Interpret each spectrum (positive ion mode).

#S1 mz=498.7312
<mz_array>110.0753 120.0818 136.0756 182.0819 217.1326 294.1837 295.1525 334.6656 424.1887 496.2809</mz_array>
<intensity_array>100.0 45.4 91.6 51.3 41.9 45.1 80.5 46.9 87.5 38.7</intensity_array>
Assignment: Fragments with one fitting formula: 120.0818 C8H10N+. RT 234 s.

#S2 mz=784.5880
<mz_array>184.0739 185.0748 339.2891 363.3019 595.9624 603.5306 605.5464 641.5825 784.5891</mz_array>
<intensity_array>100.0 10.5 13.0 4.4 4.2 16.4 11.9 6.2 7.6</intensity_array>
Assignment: Probably PC 36:3, C44H82NO8P, as [M+H]+. Confidence 0.75. RT 401 s.
Fragment ions: 339.2891 = C21H39O3+ | 363.3019 = C20H44O3P+ | 784.5891 = C44H83NO8P+ (precursor)

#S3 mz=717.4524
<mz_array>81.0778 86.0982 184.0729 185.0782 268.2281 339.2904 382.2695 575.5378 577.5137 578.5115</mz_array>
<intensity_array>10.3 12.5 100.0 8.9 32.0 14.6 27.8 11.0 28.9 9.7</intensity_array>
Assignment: Fragments with one fitting formula: 86.0982 C5H12N+. RT 434 s.

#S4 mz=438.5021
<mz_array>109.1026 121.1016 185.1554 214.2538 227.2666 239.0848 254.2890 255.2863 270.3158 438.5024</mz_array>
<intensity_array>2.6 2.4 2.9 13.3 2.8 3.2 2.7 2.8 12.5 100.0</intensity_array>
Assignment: Best ion formula, uncertain: C30H64N+. RT 679 s.

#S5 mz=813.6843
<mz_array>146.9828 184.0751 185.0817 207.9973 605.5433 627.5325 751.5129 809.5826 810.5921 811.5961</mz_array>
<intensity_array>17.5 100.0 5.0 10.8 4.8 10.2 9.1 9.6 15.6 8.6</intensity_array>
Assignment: Ion C47H94N2O6P+, likely [M+H]+ of C47H93N2O6P; structure open. Confidence 0.87. RT 688 s.

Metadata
Organism: Homo sapiens
Acquired on: maXis
Study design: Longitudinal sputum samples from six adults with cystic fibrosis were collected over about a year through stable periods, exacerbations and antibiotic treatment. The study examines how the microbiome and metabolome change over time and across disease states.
Sample: material: sputum; method: Bruker maXis Impact II, C18 reversed-phase LC-MS/MS; clinical group: cystic fibrosis; extract: ethyl acetate and methanol
Title: Longitudinal CF Sputum Samples
Accession: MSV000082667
